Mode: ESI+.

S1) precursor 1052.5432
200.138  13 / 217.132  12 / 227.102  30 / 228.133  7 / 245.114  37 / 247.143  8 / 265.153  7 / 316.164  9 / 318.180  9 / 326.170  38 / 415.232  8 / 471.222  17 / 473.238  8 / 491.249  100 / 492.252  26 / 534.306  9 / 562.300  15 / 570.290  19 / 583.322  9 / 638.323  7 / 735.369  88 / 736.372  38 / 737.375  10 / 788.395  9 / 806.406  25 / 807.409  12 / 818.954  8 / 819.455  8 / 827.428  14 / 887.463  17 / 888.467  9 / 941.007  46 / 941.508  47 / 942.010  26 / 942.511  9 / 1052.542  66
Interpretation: Fragment formulas: 245.114 C11H13N6O+, 227.102 C10H15N2O4+. Tentatively CC(NC(=O)C(NC(=O)C(N)Cc1ccccc1)C(C)C)C(=O)N1CCCC1C(=O)NC(Cc1ccccc1)C(=O)N1CCCC1C(=O)NC(CCC(=O)O)C(=O)NC(C(=O)NC(Cc1ccccc1)C(=O)O)C(C)C or a related isomer (C55H73N9O12, [M+H]+). (p = 0.63). Eluted at 304 s.
Ranked candidates for C55H73N9O12 [M+H]+: CC(NC(=O)C(NC(=O)C(N)Cc1ccccc1)C(C)C)C(=O)N1CCCC1C(=O)NC(Cc1ccccc1)C(=O)N1CCCC1C(=O)NC(CCC(=O)O)C(=O)NC(C(=O)NC(Cc1ccccc1)C(=O)O)C(C)C (0.63) | something else (0.37)

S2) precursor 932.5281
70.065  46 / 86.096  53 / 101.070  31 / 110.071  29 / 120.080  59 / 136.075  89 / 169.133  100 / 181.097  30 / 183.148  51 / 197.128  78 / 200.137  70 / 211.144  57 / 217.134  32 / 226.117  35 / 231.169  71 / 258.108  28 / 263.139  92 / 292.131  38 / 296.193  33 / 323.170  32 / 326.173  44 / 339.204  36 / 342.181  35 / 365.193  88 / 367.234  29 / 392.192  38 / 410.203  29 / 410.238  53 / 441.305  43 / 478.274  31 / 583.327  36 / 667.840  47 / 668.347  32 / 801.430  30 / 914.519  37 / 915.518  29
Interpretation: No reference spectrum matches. No confident formula. Mass differences fit H2O to 914.519. By mass alone: 101.070 C4H9N2O+, 86.096 C5H12N+, 70.065 C4H8N+. Possible markers: 86.096 (leucine or isoleucine immonium), 70.065 (proline immonium). Eluted at 336 s.

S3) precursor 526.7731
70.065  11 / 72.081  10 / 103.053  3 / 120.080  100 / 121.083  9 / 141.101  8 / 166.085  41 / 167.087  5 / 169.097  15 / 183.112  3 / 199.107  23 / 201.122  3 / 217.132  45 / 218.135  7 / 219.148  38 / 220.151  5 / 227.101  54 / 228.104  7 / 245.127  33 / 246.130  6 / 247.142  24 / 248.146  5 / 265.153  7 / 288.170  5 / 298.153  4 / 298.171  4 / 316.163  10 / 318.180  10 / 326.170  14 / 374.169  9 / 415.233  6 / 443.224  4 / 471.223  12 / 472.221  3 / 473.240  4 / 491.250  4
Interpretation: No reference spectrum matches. No confident formula. By mass alone: 72.081 C4H10N+, 70.065 C4H8N+. Eluted at 305 s.

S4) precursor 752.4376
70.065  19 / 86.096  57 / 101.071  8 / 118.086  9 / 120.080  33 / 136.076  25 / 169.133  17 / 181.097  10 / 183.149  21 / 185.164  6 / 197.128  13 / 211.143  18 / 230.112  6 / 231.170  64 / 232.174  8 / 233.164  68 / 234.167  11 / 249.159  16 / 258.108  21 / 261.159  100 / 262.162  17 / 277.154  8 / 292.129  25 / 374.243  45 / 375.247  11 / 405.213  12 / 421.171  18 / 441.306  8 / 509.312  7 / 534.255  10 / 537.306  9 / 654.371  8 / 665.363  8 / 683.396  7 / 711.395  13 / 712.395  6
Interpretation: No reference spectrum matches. No confident formula. By mass alone: 136.076 C8H10NO+, 118.086 C5H12NO2+, 101.071 C4H9N2O+, 86.096 C5H12N+, 70.065 C4H8N+. Possible markers: 136.076 (tyrosine immonium), 86.096 (leucine or isoleucine immonium), 70.065 (proline immonium). Eluted at 323 s.

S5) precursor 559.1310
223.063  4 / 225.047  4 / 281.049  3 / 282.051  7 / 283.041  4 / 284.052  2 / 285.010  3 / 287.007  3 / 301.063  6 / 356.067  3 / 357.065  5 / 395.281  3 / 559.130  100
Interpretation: Likely siloxane background ion. A better scan would help confirm this. (p = 0.93). Eluted at 542 s.

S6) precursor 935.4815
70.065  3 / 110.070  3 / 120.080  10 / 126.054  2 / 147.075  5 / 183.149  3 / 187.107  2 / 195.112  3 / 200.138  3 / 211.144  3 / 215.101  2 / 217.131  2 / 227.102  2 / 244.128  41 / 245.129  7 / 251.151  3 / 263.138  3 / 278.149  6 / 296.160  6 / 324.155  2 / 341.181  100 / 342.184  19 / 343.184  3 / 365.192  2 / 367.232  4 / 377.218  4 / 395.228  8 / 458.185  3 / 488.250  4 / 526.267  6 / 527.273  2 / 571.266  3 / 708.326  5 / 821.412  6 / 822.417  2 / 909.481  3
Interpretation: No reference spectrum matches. No confident formula. By mass alone: 147.075 C5H11N2O3+. Eluted at 309 s.

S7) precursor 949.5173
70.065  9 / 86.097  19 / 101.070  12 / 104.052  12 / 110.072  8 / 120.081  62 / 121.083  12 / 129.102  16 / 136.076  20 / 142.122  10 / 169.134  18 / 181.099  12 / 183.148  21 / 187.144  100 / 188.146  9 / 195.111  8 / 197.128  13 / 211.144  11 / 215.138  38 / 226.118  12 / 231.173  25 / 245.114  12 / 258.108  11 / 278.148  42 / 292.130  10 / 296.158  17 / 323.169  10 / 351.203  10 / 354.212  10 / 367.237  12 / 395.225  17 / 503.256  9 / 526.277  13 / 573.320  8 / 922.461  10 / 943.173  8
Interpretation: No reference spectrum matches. No confident formula. By mass alone: 136.076 C8H10NO+, 101.070 C4H9N2O+, 86.097 C5H12N+, 70.065 C4H8N+. Possible markers: 136.076 (tyrosine immonium), 86.097 (leucine or isoleucine immonium). Eluted at 388 s.

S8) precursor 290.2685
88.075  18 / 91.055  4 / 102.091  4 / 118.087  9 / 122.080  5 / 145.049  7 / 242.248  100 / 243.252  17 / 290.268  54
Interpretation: Peaks explained: 242.248 C15H32NO+, 122.080 C4H12NO3+, 88.075 C4H10NO+. Likely formula C16H35NO3 ([M+H]+, ion C16H36NO3+). (p = 0.81). Eluted at 356 s.
Ranked candidates for C16H35NO3 [M+H]+: N,N-bis(2-hydroxyethyl)dodecan-1-amine oxide, CCCCCCCCCCCC[N+]([O-])(CCO)CCO (0.46) | something else (0.54)

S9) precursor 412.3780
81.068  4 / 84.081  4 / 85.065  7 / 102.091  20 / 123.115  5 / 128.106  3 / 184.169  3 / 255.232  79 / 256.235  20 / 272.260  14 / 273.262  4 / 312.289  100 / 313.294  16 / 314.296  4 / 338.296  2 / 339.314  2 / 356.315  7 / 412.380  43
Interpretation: Assigned ions: 312.289 C19H38NO2+, 255.232 C16H31O2+. Likely formula C25H49NO3 ([M+H]+, ion C25H50NO3+). (p = 0.89). Eluted at 432 s.
Ranked candidates for C25H49NO3 [M+H]+: CCCCCCCCCCCCCC(=O)OCCN1C(C)(C)CC(O)CC1(C)C (in silico) (0.18) | something else (0.82)

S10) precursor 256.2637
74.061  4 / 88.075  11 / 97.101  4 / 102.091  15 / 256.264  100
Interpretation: [M+H]+ of C16H33NO; probably Palmitamide, CCCCCCCCCCCCCCCC(N)=O or a near isomer. (p = 0.83). Eluted at 501 s.
Ranked candidates for C16H33NO [M+H]+: Palmitamide, CCCCCCCCCCCCCCCC(N)=O (0.48) | something else (0.52)

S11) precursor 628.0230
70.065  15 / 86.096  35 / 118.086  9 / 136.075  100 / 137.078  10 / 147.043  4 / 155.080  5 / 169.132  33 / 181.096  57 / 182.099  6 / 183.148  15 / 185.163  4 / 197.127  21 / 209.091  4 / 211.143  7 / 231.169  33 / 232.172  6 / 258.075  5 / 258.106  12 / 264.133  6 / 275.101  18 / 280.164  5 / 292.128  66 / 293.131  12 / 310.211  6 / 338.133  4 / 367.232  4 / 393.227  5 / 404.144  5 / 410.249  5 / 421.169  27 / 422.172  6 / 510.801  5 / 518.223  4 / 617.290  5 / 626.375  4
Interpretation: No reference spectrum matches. No confident formula. By mass alone: 118.086 C5H12NO2+, 86.096 C5H12N+, 70.065 C4H8N+. Possible markers: 86.096 (leucine or isoleucine immonium). Eluted at 300 s.

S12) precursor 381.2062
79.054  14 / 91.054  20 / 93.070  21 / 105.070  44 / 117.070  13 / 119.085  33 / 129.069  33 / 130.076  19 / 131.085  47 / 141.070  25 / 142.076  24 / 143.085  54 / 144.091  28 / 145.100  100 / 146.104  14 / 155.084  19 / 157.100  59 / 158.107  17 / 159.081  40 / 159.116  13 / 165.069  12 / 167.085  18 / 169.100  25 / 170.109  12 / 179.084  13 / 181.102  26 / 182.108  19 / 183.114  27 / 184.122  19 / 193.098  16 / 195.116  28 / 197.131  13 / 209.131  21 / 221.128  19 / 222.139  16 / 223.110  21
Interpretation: Peaks explained: 157.100 C12H13+, 145.100 C11H13+. Tentative composition C24H29O4+. (p = 0.82). Eluted at 437 s.
Ranked candidates for C24H28O4 [M+H]+: norbixin, CC(C=CC=C(C)C=CC(=O)O)=CC=CC=C(C)C=CC=C(C)C=CC(=O)O (0.19) | something else (0.81)

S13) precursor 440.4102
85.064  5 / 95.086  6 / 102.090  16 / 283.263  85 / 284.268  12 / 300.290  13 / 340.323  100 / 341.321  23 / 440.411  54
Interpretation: Likely formula C27H53NO3 ([M+H]+, ion C27H54NO3+). (p = 0.94). Eluted at 471 s.
Ranked candidates for C27H53NO3 [M+H]+: CCCCCCCCCCCCCCCC(=O)OCCN1C(C)(C)CC(O)CC1(C)C (in silico) (0.20) | something else (0.80)

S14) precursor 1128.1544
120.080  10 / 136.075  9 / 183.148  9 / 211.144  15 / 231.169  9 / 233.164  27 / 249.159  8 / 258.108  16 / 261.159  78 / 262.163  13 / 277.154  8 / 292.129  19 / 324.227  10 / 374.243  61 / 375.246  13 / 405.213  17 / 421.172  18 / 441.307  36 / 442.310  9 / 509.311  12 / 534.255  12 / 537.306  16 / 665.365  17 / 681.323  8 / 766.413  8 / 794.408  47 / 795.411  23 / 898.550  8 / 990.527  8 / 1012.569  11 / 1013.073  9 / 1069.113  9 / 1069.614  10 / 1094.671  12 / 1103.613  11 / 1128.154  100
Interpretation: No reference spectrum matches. No confident formula. Eluted at 323 s.

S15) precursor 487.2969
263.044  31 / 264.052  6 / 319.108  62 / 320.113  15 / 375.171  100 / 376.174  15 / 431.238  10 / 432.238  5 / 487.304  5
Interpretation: Peaks explained: 375.171 C21H28O4P+, 319.108 C17H20O4P+, 263.044 C13H12O4P+. Tentatively CC(C)(C)c1cc2c(c(C(C)(C)C)c1)OP(=O)(O)Oc1c(cc(C(C)(C)C)cc1C(C)(C)C)C2 (C29H43O4P, [M+H]+). (p = 0.53). Eluted at 494 s.
Ranked candidates for C29H43O4P [M+H]+: CC(C)(C)c1cc2c(c(C(C)(C)C)c1)OP(=O)(O)Oc1c(cc(C(C)(C)C)cc1C(C)(C)C)C2 (0.53) | CC(C)(C)c1ccc2c(C(C)(C)C)c1Cc1c(C(C)(C)C)ccc(c1C(C)(C)C)OP(=O)(O)O2 (0.04) | COP1(=O)Oc2c(cc(C(C)(C)C)cc2C(C)(C)C)-c2cc(C(C)(C)C)cc(C(C)(C)C)c2O1 (0.04) | CC(C)(C)c1cc2c(c(C(C)(C)C)c1)Cc1c(cc(C(C)(C)C)cc1C(C)(C)C)OP(=O)(O)O2 (0.04) | something else (0.35)

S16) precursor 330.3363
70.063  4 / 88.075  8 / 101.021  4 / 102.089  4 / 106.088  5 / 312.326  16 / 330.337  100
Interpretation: Likely formula C20H43NO2 ([M+H]+, ion C20H44NO2+). A better scan would help confirm this. (p = 0.83). Eluted at 431 s.
Ranked candidates: 2-[hexadecyl(2-hydroxyethyl)amino]ethanol, CCCCCCCCCCCCCCCCN(CCO)CCO as [M+H]+ (0.47) | eicosanoate, CCCCCCCCCCCCCCCCCCCC(=O)O as [M+NH4]+ (0.03) | something else (0.50)

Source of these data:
Source given for the study: food metagenome
Mass spectrometer: maXis
Preparation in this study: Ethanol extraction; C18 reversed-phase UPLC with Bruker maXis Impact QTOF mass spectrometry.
This injection: method: C18 RP-UPLC, Bruker maXis Impact QTOF; material: food; extract: ethanol
Dataset: ONR - Human Diet - QTOF
MassIVE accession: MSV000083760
